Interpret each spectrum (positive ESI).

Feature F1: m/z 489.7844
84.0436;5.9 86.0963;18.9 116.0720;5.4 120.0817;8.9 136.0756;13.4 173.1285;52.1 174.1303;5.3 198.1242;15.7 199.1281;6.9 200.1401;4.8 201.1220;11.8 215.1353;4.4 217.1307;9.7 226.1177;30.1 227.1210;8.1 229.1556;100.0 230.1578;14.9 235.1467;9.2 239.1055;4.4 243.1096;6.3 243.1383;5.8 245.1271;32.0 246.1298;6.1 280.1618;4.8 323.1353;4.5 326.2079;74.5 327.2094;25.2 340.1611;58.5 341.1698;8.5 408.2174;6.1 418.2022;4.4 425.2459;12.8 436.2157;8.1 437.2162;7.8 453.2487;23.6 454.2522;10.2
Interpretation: Small ions: 120.0817 C8H10N+, 86.0963 C5H12N+, 84.0436 C4H6NO+. Often a marker: 86.0963 (leucine or isoleucine immonium); isomers are possible. Elutes at 2.8 min.

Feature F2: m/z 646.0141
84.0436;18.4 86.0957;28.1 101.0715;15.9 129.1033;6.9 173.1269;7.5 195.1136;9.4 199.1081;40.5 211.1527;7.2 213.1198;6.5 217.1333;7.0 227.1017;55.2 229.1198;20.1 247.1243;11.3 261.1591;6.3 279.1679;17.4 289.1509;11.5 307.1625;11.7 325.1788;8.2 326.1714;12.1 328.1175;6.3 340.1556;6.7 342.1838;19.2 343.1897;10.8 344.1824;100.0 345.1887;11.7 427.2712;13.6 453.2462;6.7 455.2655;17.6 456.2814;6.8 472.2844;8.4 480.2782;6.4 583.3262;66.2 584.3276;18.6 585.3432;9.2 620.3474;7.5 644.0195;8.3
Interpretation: Small ions: 101.0715 C4H9N2O+, 86.0957 C5H12N+, 84.0436 C4H6NO+. Often a marker: 86.0957 (leucine or isoleucine immonium), 84.0436 (glutamate or glutamine fragment); isomers are possible. Elutes at 3.0 min.

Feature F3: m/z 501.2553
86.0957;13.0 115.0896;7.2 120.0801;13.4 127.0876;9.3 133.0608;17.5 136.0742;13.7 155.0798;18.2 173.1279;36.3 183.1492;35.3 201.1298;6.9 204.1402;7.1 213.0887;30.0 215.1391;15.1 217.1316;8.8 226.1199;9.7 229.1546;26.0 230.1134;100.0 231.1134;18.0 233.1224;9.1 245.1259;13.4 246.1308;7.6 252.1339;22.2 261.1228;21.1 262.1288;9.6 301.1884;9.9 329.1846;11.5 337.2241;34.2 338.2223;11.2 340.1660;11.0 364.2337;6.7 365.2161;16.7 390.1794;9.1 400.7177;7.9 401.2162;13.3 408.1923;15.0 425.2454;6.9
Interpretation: Candidate ion formulas, none certain: C22H37N4O9+ 0.09. Small ions: 120.0801 C8H10N+, 86.0957 C5H12N+. Elutes at 2.8 min.

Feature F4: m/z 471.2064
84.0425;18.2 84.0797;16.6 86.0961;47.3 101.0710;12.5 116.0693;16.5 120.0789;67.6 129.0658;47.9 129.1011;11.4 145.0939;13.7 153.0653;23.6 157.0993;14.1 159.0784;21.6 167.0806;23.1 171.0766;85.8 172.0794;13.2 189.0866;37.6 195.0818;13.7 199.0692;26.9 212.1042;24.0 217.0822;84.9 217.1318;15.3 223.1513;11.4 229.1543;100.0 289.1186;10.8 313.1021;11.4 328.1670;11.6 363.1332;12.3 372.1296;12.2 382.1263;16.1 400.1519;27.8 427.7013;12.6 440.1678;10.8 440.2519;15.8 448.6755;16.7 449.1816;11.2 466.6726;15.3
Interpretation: Small ions: 129.0658 C5H9N2O2+, 101.0710 C4H9N2O+, 86.0961 C5H12N+. Often a marker: 86.0961 (leucine or isoleucine immonium); isomers are possible. Elutes at 2.9 min.

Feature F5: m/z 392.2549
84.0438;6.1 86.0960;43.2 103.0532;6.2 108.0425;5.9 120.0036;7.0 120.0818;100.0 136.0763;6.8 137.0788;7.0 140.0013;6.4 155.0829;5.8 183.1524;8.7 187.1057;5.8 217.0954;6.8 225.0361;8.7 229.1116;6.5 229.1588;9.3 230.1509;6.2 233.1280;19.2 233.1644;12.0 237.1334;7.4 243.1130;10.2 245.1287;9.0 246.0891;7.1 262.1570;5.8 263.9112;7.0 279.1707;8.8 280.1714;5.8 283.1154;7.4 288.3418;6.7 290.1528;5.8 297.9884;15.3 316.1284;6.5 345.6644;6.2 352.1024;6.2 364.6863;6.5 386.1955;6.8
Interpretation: Likely formula C21H33N3O4 ([M+H]+, ion C21H34N3O4+). Elutes at 2.9 min.

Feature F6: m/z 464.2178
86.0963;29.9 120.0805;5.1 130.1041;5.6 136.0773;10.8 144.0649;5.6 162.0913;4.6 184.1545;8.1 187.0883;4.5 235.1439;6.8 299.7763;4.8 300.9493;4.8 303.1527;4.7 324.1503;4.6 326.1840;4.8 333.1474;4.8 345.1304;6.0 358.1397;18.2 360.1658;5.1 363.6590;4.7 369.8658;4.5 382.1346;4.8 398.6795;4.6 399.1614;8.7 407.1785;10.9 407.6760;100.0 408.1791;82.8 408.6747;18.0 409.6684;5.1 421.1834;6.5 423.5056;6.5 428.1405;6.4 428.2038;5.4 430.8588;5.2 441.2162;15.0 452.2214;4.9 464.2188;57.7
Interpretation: Small ions: 144.0649 C6H10NO3+, 120.0805 C8H10N+, 86.0963 C5H12N+. Often a marker: 86.0963 (leucine or isoleucine immonium); isomers are possible. Elutes at 3.1 min.

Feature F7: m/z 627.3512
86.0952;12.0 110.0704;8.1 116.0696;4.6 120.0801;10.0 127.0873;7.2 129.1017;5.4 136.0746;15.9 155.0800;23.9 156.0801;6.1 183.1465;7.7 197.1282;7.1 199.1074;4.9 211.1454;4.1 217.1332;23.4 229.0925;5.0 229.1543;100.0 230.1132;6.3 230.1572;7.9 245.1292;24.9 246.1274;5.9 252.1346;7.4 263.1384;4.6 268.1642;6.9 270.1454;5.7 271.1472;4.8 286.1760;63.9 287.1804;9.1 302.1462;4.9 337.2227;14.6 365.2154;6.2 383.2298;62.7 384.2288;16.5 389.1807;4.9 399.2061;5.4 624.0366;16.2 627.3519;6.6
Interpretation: Tentatively Isoleucine, L-prolyl-phenylalanyl-prolylglycyl-prolyl-, CCC(C)C(NC(=O)C1CCCN1C(=O)CNC(=O)C1CCCN1C(=O)C(Cc1ccccc1)NC(=O)C1CCCN1)C(=O)O or a related isomer (C32H46N6O7, [M+H]+). Class: Polypeptides. Estimated probability 0.69. Elutes at 2.8 min.
Ranked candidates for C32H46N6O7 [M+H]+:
  Isoleucine, L-prolyl-phenylalanyl-prolylglycyl-prolyl-, CCC(C)C(NC(=O)C1CCCN1C(=O)CNC(=O)C1CCCN1C(=O)C(Cc1ccccc1)NC(=O)C1CCCN1)C(=O)O (69%)
  CC(C)CC(NC(=O)C1CCCN1C(=O)CNC(=O)C1CCCN1C(=O)C(Cc1ccccc1)NC(=O)C1CCCN1)C(=O)O (in silico) (3%)
  something else (28%)
Assigned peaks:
  110.0704 C5H8N3+
  120.0801 C8H10N+
  127.0873 C6H11N2O+
  129.1017 C6H13N2O+
  136.0746 C6H8N4+•
  155.0800 C5H9N5O+•
  156.0801 C11H10N+
  197.1282 C10H17N2O2+
  199.1074 C9H15N2O3+
  217.1332 C13H17N2O+
  229.0925 C8H13N4O4+
  229.1543 C11H21N2O3+
  230.1132 C9H16N3O4+
  245.1292 C14H17N2O2+
  246.1274 C18H16N+
  252.1346 C12H18N3O3+
  263.1384 C14H19N2O3+
  270.1454 C12H20N3O4+
  271.1472 C21H19+
  286.1760 C13H24N3O4+
  302.1462 C11H20N5O5+
  365.2154 C13H29N6O6+
  383.2298 C18H31N4O5+
  384.2288 C22H30N3O3+
  389.1807 C19H25N4O5+
  627.3519 C32H47N6O7+ (precursor)

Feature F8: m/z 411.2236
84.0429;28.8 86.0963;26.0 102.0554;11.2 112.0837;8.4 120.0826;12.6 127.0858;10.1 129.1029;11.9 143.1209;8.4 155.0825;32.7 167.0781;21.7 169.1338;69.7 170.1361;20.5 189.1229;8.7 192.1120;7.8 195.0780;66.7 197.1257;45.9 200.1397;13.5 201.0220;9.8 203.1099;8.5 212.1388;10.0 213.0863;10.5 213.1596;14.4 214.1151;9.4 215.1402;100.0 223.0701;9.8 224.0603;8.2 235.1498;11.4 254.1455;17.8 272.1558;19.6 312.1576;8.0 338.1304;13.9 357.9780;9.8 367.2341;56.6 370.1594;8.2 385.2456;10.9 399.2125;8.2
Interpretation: Ion formula probably C19H31N4O6+. A better scan would help confirm this. Estimated probability 0.77. Elutes at 2.9 min.
Assigned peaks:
  86.0963 C5H12N+
  102.0554 C4H8NO2+
  127.0858 C6H11N2O+
  129.1029 C6H13N2O+
  155.0825 C7H11N2O2+
  169.1338 C9H17N2O+
  189.1229 C8H17N2O3+
  192.1120 C10H14N3O+
  195.0780 C12H9N3+•
  200.1397 C9H18N3O2+
  212.1388 C10H18N3O2+
  213.0863 C9H13N2O4+
  213.1596 C11H21N2O2+
  215.1402 C10H19N2O3+
  223.0701 C10H11N2O4+
  367.2341 C18H31N4O4+

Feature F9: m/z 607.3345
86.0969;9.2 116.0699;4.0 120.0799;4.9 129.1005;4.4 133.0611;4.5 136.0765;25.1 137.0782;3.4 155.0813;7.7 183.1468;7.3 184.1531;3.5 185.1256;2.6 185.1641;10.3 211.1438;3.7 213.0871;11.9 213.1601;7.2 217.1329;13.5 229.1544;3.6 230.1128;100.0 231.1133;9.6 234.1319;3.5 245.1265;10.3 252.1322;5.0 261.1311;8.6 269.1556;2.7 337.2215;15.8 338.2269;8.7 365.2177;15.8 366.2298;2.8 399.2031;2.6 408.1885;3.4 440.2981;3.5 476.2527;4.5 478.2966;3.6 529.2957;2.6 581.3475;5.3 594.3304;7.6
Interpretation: Small ions: 136.0765 C8H10NO+, 86.0969 C5H12N+. Often a marker: 136.0765 (tyrosine immonium); isomers are possible. Elutes at 3.0 min.

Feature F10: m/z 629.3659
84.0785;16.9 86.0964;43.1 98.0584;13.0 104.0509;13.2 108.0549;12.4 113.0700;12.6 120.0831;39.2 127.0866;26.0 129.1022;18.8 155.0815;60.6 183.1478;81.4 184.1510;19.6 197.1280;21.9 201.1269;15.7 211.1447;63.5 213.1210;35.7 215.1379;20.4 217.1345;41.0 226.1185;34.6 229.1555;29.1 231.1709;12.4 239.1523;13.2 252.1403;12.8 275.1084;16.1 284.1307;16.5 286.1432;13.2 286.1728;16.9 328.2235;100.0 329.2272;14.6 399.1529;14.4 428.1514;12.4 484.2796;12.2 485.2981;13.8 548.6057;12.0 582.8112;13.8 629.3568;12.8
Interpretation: Ion formula probably C32H49N6O7+. Estimated probability 0.59. Elutes at 3.0 min.
Ranked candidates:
  CCC(C)C(NC(=O)C1CCCN1C(=O)C(Cc1ccccc1)NC(=O)C1CCCN1C(=O)CN)C(=O)NC(C(=O)O)C(C)C as [M+H]+ (15%)
  CC(C)CC1NC(=O)C2CCCN2C(=O)C(Cc2ccccc2)NC(=O)CN(C(=O)C2CC2)CC2OCCC(NC1=O)C2O as [M+NH4]+ (3%)
  something else (82%)
Assigned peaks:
  86.0964 C5H12N+
  108.0549 C5H6N3+
  113.0700 C5H9N2O+
  127.0866 C6H11N2O+
  129.1022 C6H13N2O+
  155.0815 C7H11N2O2+
  197.1280 C10H17N2O2+
  201.1269 C14H17O+
  211.1447 C11H19N2O2+
  213.1210 C8H15N5O2+•
  217.1345 C13H17N2O+
  226.1185 C10H16N3O3+
  229.1555 C11H21N2O3+
  231.1709 C11H23N2O3+
  239.1523 C13H21NO3+•
  275.1084 C8H15N6O5+
  284.1307 C20H16N2+•
  286.1432 C17H20NO3+
  286.1728 C8H24N5O6+
  328.2235 C16H30N3O4+
  484.2796 C27H38N3O5+

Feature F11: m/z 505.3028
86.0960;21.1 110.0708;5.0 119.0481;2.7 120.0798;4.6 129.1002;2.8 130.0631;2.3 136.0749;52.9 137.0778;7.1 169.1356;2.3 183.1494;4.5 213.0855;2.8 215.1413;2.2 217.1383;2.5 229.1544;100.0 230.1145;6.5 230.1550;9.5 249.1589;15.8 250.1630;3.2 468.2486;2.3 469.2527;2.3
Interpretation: Tentatively CCC(C)C(NC(=O)C1CCCN1C(=O)C(NC(=O)C(N)Cc1ccc(O)cc1)C(C)CC)C(=O)O or a related isomer (C26H40N4O6, [M+H]+). Estimated probability 0.52. Elutes at 2.7 min.
Ranked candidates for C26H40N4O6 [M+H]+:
  CCC(C)C(NC(=O)C1CCCN1C(=O)C(NC(=O)C(N)Cc1ccc(O)cc1)C(C)CC)C(=O)O (38%)
  CCC(C)C(NC(=O)C1CCCN1C(=O)C(CC(C)C)NC(=O)C(N)Cc1ccc(O)cc1)C(=O)O (in silico) (3%)
  CCC(C)C(NC(=O)C(N)Cc1ccc(O)cc1)C(=O)N1CCCC1C(=O)NC(CC(C)C)C(=O)O (in silico) (3%)
  something else (56%)
Assigned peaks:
  86.0960 C5H12N+
  110.0708 C5H8N3+
  120.0798 C8H10N+
  136.0749 C8H10NO+
  183.1494 C10H19N2O+
  229.1544 C11H21N2O3+
  230.1145 C9H16N3O4+
  249.1589 C14H21N2O2+

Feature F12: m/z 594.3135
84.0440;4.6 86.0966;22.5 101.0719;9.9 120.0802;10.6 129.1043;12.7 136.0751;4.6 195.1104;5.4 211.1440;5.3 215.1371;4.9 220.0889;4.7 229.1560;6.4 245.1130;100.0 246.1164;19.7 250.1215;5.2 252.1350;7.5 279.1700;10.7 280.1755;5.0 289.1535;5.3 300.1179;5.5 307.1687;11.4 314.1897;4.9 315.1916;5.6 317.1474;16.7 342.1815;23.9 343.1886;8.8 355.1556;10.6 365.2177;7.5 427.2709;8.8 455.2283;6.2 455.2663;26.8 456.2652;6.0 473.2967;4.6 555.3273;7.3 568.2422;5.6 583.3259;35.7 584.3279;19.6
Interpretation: Small ions: 120.0802 C8H10N+, 86.0966 C5H12N+. Often a marker: 86.0966 (leucine or isoleucine immonium); isomers are possible. Elutes at 2.8 min.

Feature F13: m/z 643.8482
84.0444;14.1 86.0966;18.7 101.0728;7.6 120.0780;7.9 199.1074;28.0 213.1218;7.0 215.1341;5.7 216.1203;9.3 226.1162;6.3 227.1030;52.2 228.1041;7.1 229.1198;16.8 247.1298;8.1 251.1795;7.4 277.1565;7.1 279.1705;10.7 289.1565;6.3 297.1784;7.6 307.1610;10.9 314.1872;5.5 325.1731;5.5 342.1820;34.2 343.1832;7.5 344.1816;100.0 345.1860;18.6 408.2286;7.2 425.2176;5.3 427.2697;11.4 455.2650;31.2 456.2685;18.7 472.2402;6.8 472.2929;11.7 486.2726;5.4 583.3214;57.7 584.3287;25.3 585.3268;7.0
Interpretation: Small ions: 86.0966 C5H12N+, 84.0444 C4H6NO+. Often a marker: 86.0966 (leucine or isoleucine immonium); isomers are possible. Elutes at 3.0 min.

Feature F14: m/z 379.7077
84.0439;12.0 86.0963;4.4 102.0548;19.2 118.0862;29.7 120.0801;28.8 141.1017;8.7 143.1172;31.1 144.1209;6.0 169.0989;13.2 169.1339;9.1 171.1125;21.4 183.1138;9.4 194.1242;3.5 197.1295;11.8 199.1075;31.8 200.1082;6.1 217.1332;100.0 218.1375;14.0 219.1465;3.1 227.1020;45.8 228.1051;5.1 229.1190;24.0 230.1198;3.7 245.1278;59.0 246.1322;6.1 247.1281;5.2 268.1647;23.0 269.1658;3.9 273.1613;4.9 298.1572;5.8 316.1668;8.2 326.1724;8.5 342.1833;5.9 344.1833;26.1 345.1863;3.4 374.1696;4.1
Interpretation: Small ions: 169.1339 C9H17N2O+, 120.0801 C8H10N+, 118.0862 C5H12NO2+, 102.0548 C4H8NO2+, 84.0439 C4H6NO+. Often a marker: 120.0801 (phenylalanine immonium); isomers are possible. Elutes at 2.8 min.

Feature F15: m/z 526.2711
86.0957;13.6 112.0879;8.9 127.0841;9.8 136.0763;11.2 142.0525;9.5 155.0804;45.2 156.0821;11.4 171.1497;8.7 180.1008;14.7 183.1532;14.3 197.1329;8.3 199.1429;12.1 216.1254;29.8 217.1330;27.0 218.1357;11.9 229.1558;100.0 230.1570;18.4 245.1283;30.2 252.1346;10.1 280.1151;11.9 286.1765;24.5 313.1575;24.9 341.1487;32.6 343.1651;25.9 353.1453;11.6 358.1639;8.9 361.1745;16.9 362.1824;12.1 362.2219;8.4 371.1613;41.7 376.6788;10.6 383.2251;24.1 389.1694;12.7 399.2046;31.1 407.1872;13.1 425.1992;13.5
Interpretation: Small ions: 171.1497 C9H19N2O+, 136.0763 C8H10NO+, 86.0957 C5H12N+. Elutes at 3.0 min.

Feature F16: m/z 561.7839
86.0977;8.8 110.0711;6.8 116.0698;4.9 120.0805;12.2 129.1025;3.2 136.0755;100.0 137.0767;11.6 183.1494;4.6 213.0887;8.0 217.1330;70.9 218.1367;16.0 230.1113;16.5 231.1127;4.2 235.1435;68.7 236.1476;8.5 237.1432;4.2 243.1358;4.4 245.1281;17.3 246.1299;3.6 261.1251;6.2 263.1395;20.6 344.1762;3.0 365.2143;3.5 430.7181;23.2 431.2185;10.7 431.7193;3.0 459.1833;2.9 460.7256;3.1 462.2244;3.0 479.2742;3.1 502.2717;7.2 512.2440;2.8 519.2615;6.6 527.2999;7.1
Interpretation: Small ions: 120.0805 C8H10N+, 110.0711 C5H8N3+. Elutes at 2.9 min.

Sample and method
Mass spectrometer: maXis
Study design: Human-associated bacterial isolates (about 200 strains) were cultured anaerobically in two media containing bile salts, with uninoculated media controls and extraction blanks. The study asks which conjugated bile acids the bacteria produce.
Sample: extract: methanol; method: polar C18 reverse phase, positive ESI, maXis Q-ToF; strain: Bifidobacterium breve HPH0326; time: 72 h anaerobic incubation; run type: medium control; medium: reinforced clostridial medium with bile salts
Study: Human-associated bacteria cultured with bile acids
